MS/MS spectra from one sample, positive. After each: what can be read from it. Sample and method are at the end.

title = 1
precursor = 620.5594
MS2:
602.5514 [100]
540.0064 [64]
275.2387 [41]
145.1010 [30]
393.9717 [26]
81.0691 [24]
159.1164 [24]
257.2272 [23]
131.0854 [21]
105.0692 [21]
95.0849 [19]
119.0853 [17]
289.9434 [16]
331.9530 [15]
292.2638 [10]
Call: By mass alone: 159.1164 C12H15+, 145.1010 C11H13+, 81.0691 C6H9+. Elutes at 21.3 min.

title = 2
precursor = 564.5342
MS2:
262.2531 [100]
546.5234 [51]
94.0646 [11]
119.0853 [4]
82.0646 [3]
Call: Neutral losses: H2O to 546.5234. Tentatively the lipid Cer 36:2;O2 (C36H69NO3, [M+H]+). Confidence 0.50. Elutes at 23.0 min.

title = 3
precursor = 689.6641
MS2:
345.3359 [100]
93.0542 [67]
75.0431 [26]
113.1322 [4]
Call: The ion at 345.3359 would be the monomer if this is a proton-bound dimer. By mass alone: 93.0542 C3H9O3+, 75.0431 C3H7O2+. Candidate ion formulas, none certain: C46H86N2Na+, score 0.16. Elutes at 18.2 min.

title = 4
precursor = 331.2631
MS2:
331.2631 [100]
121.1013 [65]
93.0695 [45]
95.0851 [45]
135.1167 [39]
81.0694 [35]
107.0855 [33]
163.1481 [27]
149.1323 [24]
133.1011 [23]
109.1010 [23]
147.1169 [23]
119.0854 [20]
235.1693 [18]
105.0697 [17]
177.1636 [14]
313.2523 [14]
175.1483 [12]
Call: Neutral losses: H2O to 313.2523. Fragment formulas: 135.1167 C10H15+, 121.1013 C9H13+, 95.0851 C7H11+, 93.0695 C7H9+. Tentatively the lipid FA 22:4;O (C22H36O3, [M+H-H2O]+). Confidence 0.80. Elutes at 17.1 min.

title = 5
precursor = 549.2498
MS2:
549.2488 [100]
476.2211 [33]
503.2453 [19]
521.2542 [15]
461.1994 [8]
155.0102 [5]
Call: Neutral losses: CO to 521.2542, CH2O2 to 503.2453. Candidate ion formulas, none certain: C23H42NaO13+, score 0.25. Elutes at 17.0 min.

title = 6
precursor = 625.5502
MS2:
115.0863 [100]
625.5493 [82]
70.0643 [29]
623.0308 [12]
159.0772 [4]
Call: Fragment formulas: 115.0863 C5H11N2O+, 70.0643 C4H8N+. [M+H]+ of C37H72N2O5; a weak lead is 5-amino-2-(9-decanoyloxydocosanoylamino)pentanoic acid, CCCCCCCCCCCCCC(CCCCCCCC(=O)NC(CCCN)C(=O)O)OC(=O)CCCCCCCCC or something close to it. Likely class: Carboxylic acids and derivatives. Confidence 0.52. Elutes at 23.0 min.
Ranked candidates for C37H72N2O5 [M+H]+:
  5-amino-2-(9-decanoyloxydocosanoylamino)pentanoic acid, CCCCCCCCCCCCCC(CCCCCCCC(=O)NC(CCCN)C(=O)O)OC(=O)CCCCCCCCC (0.33)
  5-amino-2-(7-docosanoyloxydecanoylamino)pentanoic acid, CCCCCCCCCCCCCCCCCCCCCC(=O)OC(CCC)CCCCCC(=O)NC(CCCN)C(=O)O (0.13)
  5-amino-2-(9-undecanoyloxyhenicosanoylamino)pentanoic acid, CCCCCCCCCCCCC(CCCCCCCC(=O)NC(CCCN)C(=O)O)OC(=O)CCCCCCCCCC (0.07)
  5-amino-2-(9-dodecanoyloxyicosanoylamino)pentanoic acid, CCCCCCCCCCCC(=O)OC(CCCCCCCCCCC)CCCCCCCC(=O)NC(CCCN)C(=O)O (0.06)
  5-amino-2-(9-tridecanoyloxynonadecanoylamino)pentanoic acid, CCCCCCCCCCCCC(=O)OC(CCCCCCCCCC)CCCCCCCC(=O)NC(CCCN)C(=O)O (0.04)
  something else (0.37)

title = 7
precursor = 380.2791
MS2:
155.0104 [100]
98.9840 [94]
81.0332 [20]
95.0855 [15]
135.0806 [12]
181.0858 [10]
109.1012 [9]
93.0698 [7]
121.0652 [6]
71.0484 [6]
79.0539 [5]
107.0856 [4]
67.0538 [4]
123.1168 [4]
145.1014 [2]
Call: Ion formula probably C22H38NO4+. The call may need more than this one scan. Much of the strong signal is not assigned to this ion. Elutes at 15.4 min.

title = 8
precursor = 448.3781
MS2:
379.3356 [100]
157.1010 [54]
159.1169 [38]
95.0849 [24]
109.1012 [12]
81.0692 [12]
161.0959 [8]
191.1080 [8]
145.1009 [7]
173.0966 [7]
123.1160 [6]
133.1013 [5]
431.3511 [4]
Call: Assigned ions: 161.0959 C11H13O+, 159.1169 C12H15+, 157.1010 C12H13+, 109.1012 C8H13+, 95.0849 C7H11+, 81.0692 C6H9+. Ion formula probably C28H50NO3+. Likely class: Steroids and steroid derivatives. Confidence 0.82. Elutes at 18.4 min.

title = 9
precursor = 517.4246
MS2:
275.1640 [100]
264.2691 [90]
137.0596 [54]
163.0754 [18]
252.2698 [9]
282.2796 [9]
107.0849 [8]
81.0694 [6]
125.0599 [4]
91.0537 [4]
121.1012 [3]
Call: By mass alone: 107.0849 C8H11+, 81.0694 C6H9+. Elutes at 22.3 min.

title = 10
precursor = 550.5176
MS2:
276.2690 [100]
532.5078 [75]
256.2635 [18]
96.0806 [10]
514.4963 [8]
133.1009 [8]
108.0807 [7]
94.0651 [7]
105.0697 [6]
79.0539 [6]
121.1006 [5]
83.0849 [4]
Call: Neutral losses: H2O to 532.5078. Assigned ions: 532.5078 C35H66NO2+, 514.4963 C35H64NO+, 276.2690 C19H34N+, 256.2635 C16H34NO+, 133.1009 C10H13+, 96.0806 C6H10N+. Tentatively the lipid Cer 35:2;O2 (C35H67NO3, [M+H]+). Confidence 0.51. Elutes at 21.9 min.

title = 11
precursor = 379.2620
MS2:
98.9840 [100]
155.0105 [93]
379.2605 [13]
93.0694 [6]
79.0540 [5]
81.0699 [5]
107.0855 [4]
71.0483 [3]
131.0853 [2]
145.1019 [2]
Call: Fragment formulas: 155.0105 C3H8O5P+, 98.9840 H4O4P+, 93.0694 C7H9+, 81.0699 C6H9+, 79.0540 C6H7+. Ion formula probably C19H40O5P+. Confidence 0.60. Elutes at 14.9 min.

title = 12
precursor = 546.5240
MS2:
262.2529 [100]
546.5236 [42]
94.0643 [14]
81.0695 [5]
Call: Assigned ions: 262.2529 C18H32N+, 94.0643 C6H8N+, 81.0695 C6H9+. Tentatively the lipid Cer 36:2;O2 (C36H69NO3, [M+H-H2O]+). Confidence 0.62. Elutes at 23.1 min.

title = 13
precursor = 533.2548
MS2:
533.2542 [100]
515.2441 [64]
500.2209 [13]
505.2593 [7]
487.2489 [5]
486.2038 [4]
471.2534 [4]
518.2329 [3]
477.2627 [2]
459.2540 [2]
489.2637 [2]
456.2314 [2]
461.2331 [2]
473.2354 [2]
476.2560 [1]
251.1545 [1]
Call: Neutral losses: H2O to 515.2441, CO to 505.2593. Peaks explained: 515.2441 C33H31N4O2+, 505.2593 C32H33N4O2+, 487.2489 C32H31N4O+. Likely formula C33H32N4O3 ([M+H]+, ion C33H33N4O3+). Likely class: Tetrapyrroles and derivatives. Confidence 0.80. Elutes at 17.0 min.

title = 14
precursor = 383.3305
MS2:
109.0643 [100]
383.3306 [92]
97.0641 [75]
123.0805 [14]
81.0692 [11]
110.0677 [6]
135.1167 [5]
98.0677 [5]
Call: Tentatively CC(C)=CCCC(C)C1CCC2C3CC=C4CC(=O)CCC4(C)C3CCC12C (C27H42O, [M+H]+). Likely class: Steroids and steroid derivatives. Confidence 0.63. Elutes at 20.0 min.
Ranked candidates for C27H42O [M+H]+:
  CC(C)=CCCC(C)C1CCC2C3CC=C4CC(=O)CCC4(C)C3CCC12C (0.63)
  something else (0.37)

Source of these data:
Source: Montastraea cavernosa
Mass spectrometer: impact II
Preparation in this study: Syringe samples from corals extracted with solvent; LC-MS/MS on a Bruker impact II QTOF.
Material: coral syringe sample
Study: Broward County SCTLD Diseased, Recovered, Healthy Corals, Cultured Symbiodiniaceae
